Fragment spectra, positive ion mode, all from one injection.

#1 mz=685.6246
105.0696 (15, C8H9+), 131.0871 (5), 355.3000 (9, C25H39O+), 384.3278 (61, C26H42NO+), 385.3298 (19), 386.3422 (100, C26H44NO+), 387.3449 (32), 401.3528 (22, C26H45N2O+), 402.3538 (4), 403.3697 (17, C26H47N2O+), 404.3731 (5), 667.6162 (19, C44H79N2O2+ loss of H2O), 668.6177 (8)
What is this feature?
Tentative composition C44H81N2O3+. Estimated probability 0.59. tR 666 s.
Ranked candidates for C44H80N2O3 [M+H]+: CCCCCCCCCCCCCCCCCC(=O)NCc1cccc(CNC(=O)CCCCCCCCCCC(O)CCCCCC)c1 (0.26); none of these (0.74)

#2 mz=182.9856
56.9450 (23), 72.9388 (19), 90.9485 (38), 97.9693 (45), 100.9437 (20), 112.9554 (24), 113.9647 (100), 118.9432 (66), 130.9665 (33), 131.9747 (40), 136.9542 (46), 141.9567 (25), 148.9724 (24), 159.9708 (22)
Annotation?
Likely inorganic or metal-containing ion. Estimated probability 0.80. tR 809 s.

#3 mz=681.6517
100.1127 (11, C6H14N+), 364.3586 (20, C24H46NO+), 365.3604 (8), 381.3844 (100, C24H49N2O+), 382.3882 (24), 383.3896 (4), 645.6296 (97, C42H81N2O2+ loss of 2 H2O), 646.6342 (47), 647.6346 (13), 663.6432 (6, C42H83N2O3+ loss of H2O), 664.6431 (4), 681.6511 (6, precursor)
What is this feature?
[M+H]+ of C42H84N2O4; a weak lead is CCCCCCC(O)CCCCCCCCCCC(=O)NCCCCCCNC(=O)CCCCCCCCCCC(O)CCCCCC or something close to it. Class: Fatty Acyls. Estimated probability 0.51. tR 577 s.
Ranked candidates for C42H84N2O4 [M+H]+: CCCCCCC(O)CCCCCCCCCCC(=O)NCCCCCCNC(=O)CCCCCCCCCCC(O)CCCCCC (0.51); CCCCCCCCC(O)CCCCCCCCC(=O)NCCCCCCNC(=O)CCCCCCCCC(O)CCCCCCCC (0.04); none of these (0.45)

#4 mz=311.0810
92.0504 (9, C6H6N+ (*c1ccc(N)cc1)), 108.0454 (40, C6H6NO+), 127.0514 (4), 154.0625 (14), 155.0699 (7, C8H11O3+), 156.0114 (30, C6H6NO2S+ (*S(=O)(=O)c1ccc(N)cc1)), 156.0766 (100, C6H10N3O2+ (*Nc1cc(OC)nc(OC)n1)), 157.0496 (3), 157.0797 (7), 173.0593 (7), 218.0228 (6, C6H8N3O4S+ (*S(=O)(=O)Nc1cc(OC)nc(OC)n1)), 230.0833 (5), 245.1044 (8, C12H13N4O2+ loss of H2O2S), 311.0814 (14, precursor)
Best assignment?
Likely Sulfadimethoxine, COc1cc(NS(=O)(=O)c2ccc(N)cc2)nc(OC)n1 (C12H14N4O4S, [M+H]+). Class: Benzene and substituted derivatives. Estimated probability 0.79. tR 262 s.
Ranked candidates for C12H14N4O4S [M+H]+: Sulfadimethoxine, COc1cc(NS(=O)(=O)c2ccc(N)cc2)nc(OC)n1 (0.79); sulphamoprine, COc1cc(OC)nc(NS(=O)(=O)c2ccc(N)cc2)n1 (0.09); Sulfadoxine, COc1ncnc(NS(=O)(=O)c2ccc(N)cc2)c1OC (0.05); none of these (0.07)

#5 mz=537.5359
281.2950 (15, C18H37N2+), 282.2791 (100, C18H36NO+), 283.2831 (22), 299.3056 (22, C18H39N2O+), 300.3107 (6), 537.5334 (3, precursor)
Identity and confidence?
[M+H]+ of C34H68N2O2; a weak lead is N-[2-(hexadecanoylamino)ethyl]hexadecanamide, CCCCCCCCCCCCCCCC(=O)NCCNC(=O)CCCCCCCCCCCCCCC or something close to it. Class: Fatty Acyls. Estimated probability 0.68. tR 719 s.
Ranked candidates for C34H68N2O2 [M+H]+: N-[2-(hexadecanoylamino)ethyl]hexadecanamide, CCCCCCCCCCCCCCCC(=O)NCCNC(=O)CCCCCCCCCCCCCCC (0.68); none of these (0.32)

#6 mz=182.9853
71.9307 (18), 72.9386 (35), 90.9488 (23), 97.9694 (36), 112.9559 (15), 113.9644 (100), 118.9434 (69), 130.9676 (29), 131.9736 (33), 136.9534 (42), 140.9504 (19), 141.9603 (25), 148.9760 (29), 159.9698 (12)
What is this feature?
Likely inorganic or metal-containing ion. Estimated probability 0.80. tR 806 s.

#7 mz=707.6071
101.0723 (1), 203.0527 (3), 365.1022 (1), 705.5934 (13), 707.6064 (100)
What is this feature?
Tentative composition C44H84ClN2S+. This scan alone may not settle the call. tR 666 s.

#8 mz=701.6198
105.0706 (3), 131.0863 (5, C10H11+), 355.2991 (9, C25H39O+), 367.2976 (3), 384.3262 (100, C26H42NO+), 385.3287 (29), 386.3342 (4), 401.3533 (41, C26H45N2O+), 402.3571 (13), 665.5984 (25, C44H77N2O2+ loss of 2 H2O), 666.5994 (12), 667.6019 (3)
Best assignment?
Tentative composition C44H81N2O4+. Class: Fatty Acyls. Estimated probability 0.67. tR 576 s.
Ranked candidates for C44H80N2O4 [M+H]+: CCCCCCC(O)CCCCCCCCCCC(=O)NCc1cccc(CNC(=O)CCCCCCCCCCC(O)CCCCCC)c1 (0.28); CCCCCCC(O)CCCCCCCCCCC(=O)NCc1ccc(CNC(=O)CCCCCCCCCCC(O)CCCCCC)cc1 (0.17); CCCCCCCC(O)CCCCCCCCCC(=O)NCc1cccc(CNC(=O)CCCCCCCCCC(O)CCCCCCC)c1 (0.03); none of these (0.52)

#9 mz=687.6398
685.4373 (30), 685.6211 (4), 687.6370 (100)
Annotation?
The ion is C42H84N2NaO3+. Another ion of the same compound would help confirm this. tR 681 s.

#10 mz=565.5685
281.2960 (16, C18H37N2+), 282.2784 (100, C18H36NO+), 283.2831 (25), 284.2840 (5), 299.3046 (26, C18H39N2O+), 309.3201 (7), 310.3095 (95, C20H40NO+), 311.3156 (24), 327.3380 (18, C20H43N2O+), 365.1052 (6), 565.5627 (6, precursor)
Which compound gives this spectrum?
[M+H]+ of C36H72N2O2; a weak lead is N-[2-(hexadecanoylamino)ethyl]octadecanamide, CCCCCCCCCCCCCCCCCC(=O)NCCNC(=O)CCCCCCCCCCCCCCC or something close to it. Class: Fatty Acyls. Estimated probability 0.52. tR 543 s.
Ranked candidates for C36H72N2O2 [M+H]+: N-[2-(hexadecanoylamino)ethyl]octadecanamide, CCCCCCCCCCCCCCCCCC(=O)NCCNC(=O)CCCCCCCCCCCCCCC (0.52); none of these (0.48)

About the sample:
Source given for the study: food fermentation metagenome
Instrument: maXis
Preparation in this study: Standard ethanol extraction; C18 reversed-phase UHPLC; Bruker maXis Impact QTOF, positive mode data-dependent MS/MS.
Study design: Beverage samples (teas, coffees, juices, sodas, milks, beers, wines, fermented drinks) were profiled by untargeted LC-MS/MS after ethanol extraction. The study catalogues food metabolomes for a food ontology; there is no treatment design.
Run details: beverage type: soda; material: pepsi-cola made w/ real sugar; extract: ethanol; method: C18 UHPLC, positive mode, maXis Impact
Dataset: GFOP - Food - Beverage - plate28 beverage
